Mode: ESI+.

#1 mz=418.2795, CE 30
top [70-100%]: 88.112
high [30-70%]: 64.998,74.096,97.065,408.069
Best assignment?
Best ion formula, uncertain: C21H40NO7+. This scan alone may not settle the call. Estimated probability 0.89. The spectrum may be mixed. Elutes at 5.4 min.

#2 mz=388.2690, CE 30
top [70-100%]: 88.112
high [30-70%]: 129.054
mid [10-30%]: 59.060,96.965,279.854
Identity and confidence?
Best ion formula, uncertain: C20H38NO6+. This scan alone may not settle the call. Estimated probability 0.80. The spectrum may be mixed. Elutes at 5.4 min.

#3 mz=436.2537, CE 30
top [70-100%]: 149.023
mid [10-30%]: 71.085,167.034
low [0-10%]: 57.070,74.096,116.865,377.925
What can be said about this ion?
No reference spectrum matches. No confident formula. Small ions: 71.085 C5H11+, 57.070 C4H9+. The spectrum may be mixed. Elutes at 5.4 min.

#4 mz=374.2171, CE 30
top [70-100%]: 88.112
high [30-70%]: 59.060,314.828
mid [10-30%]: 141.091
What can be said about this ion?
Best ion formula, uncertain: C18H32NO7+. This scan alone may not settle the call. Estimated probability 0.83. The spectrum may be mixed. Elutes at 5.4 min.

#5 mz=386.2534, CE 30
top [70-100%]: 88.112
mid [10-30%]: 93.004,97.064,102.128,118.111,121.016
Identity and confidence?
Best ion formula, uncertain: C20H36NO6+. This scan alone may not settle the call. Estimated probability 0.83. The spectrum may be mixed. Elutes at 5.4 min.

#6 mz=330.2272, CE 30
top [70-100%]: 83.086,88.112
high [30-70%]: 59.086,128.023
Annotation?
Assigned ions: 88.112 C5H14N+, 83.086 C6H11+. Best ion formula, uncertain: C17H32NO5+. Estimated probability 0.68. The spectrum may be mixed. Elutes at 5.4 min.

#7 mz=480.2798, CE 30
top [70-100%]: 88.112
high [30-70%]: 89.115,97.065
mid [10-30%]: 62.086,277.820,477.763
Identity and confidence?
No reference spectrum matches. No confident formula. Small ions: 97.065 C6H9O+, 88.112 C5H14N+. The spectrum may be mixed. Elutes at 5.4 min.

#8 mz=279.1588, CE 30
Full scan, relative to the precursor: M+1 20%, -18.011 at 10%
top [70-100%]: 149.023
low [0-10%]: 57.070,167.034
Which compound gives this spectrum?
Tentatively MEHP, CCCCC(CC)COC(=O)c1ccccc1C(=O)O (C16H22O4, [M+H]+). Likely class: Benzene and substituted derivatives. Estimated probability 0.66. Elutes at 5.4 min.
Chance of each structure for C16H22O4 [M+H]+: MEHP, CCCCC(CC)COC(=O)c1ccccc1C(=O)O, p=66% | Octyl hydrogen phthalate, CCCCCCCCOC(=O)c1ccccc1C(=O)O, p=4% | not listed, p=30%

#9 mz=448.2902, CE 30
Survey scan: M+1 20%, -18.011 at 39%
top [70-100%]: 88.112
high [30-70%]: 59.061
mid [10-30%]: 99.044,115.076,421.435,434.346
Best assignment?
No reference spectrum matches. No confident formula. Small ions: 99.044 C5H7O2+, 88.112 C5H14N+, 59.061 C2H7N2+. Elutes at 5.4 min.

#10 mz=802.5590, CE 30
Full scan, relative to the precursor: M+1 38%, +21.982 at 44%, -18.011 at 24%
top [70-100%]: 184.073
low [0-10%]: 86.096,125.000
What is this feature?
Best ion formula, uncertain: C43H81NO10P+. Elutes at 5.4 min.

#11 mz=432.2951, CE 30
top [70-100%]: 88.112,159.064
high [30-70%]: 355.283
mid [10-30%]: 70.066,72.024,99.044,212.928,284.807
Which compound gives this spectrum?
Best ion formula, uncertain: C22H42NO7+. This scan alone may not settle the call. Estimated probability 0.71. The spectrum may be mixed. Elutes at 5.5 min.

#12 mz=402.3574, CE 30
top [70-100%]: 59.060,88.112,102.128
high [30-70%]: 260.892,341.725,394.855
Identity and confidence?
Best ion formula, uncertain: C23H48NO4+. This scan alone may not settle the call. Much of the strong signal is not assigned to this ion. The spectrum may be mixed. Elutes at 5.5 min.

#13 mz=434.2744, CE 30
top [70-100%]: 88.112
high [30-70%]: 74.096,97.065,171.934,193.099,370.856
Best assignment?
Best ion formula, uncertain: C21H40NO8+. This scan alone may not settle the call. Estimated probability 0.83. The spectrum may be mixed. Elutes at 5.5 min.

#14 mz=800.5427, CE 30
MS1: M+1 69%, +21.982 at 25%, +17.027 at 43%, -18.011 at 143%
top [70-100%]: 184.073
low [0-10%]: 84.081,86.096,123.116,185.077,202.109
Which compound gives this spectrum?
Likely formula C43H78NO10P ([M+H]+, ion C43H79NO10P+). Likely class: Glycerophospholipids. Estimated probability 0.78. Elutes at 5.5 min.

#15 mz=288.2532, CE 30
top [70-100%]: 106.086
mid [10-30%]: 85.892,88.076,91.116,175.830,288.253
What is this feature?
Peaks explained: 106.086 C4H12NO2+, 88.076 C4H10NO+. Tentatively Lauryl diethanolamide, CCCCCCCCCCCC(=O)N(CCO)CCO or a related isomer (C16H33NO3, [M+H]+). Estimated probability 0.54. The spectrum may be mixed. Elutes at 5.5 min.
Chance of each structure for C16H33NO3 [M+H]+: Lauryl diethanolamide, CCCCCCCCCCCC(=O)N(CCO)CCO, p=32% | not listed, p=68%

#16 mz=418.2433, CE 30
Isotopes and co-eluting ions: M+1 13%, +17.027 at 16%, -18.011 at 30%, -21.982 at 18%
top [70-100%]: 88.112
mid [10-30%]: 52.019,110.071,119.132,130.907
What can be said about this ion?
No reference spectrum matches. No confident formula. Small ions: 110.071 C5H8N3+, 88.112 C5H14N+. Often a marker: 110.071 (histidine immonium); isomers are possible. Elutes at 5.5 min.

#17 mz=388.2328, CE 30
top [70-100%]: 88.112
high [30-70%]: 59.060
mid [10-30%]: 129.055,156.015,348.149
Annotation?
Best ion formula, uncertain: C19H34NO7+. This scan alone may not settle the call. Estimated probability 0.75. The spectrum may be mixed. Elutes at 5.5 min.

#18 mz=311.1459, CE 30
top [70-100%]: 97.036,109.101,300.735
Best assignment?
Best ion formula, uncertain: C14H24NaO6+. This ion alone may not settle the call. The spectrum may be mixed. Elutes at 5.5 min.

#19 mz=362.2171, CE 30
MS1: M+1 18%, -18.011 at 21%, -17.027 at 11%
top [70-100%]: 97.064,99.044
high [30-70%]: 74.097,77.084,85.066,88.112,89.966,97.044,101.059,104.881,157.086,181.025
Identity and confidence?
Best ion formula, uncertain: C17H32NO7+. This scan alone may not settle the call. Estimated probability 0.85. Elutes at 5.5 min.

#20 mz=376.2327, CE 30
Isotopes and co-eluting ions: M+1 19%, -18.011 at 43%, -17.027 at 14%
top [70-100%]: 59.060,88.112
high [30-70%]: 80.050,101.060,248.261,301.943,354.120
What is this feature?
Best ion formula, uncertain: C18H34NO7+. This scan alone may not settle the call. Elutes at 5.5 min.

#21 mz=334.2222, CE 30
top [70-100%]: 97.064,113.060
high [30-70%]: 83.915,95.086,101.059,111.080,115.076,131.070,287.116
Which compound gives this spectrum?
Likely formula C16H28O6 ([M+NH4]+, ion C16H32NO6+). Estimated probability 0.74. The spectrum may be mixed. Elutes at 5.5 min.

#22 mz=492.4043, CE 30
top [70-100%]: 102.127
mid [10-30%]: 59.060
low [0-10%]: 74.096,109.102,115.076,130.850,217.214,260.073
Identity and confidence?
Best ion formula, uncertain: C30H54NO4+. This scan alone may not settle the call. Estimated probability 0.76. The spectrum may be mixed. Elutes at 5.5 min.

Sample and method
Species: Caenorhabditis elegans
MS platform: Thermo Orbitrap ID-X Tribrid
Genotype: osm-8(dr170) mutant
Method: positive mode lipidomics, C18
Material: whole worms (day 1 adults)
Medium: NGM plates with OP50, 51 mM NaCl
Time: day 1 adult
Sample metadata: sample source: C.Elegans tissue
Data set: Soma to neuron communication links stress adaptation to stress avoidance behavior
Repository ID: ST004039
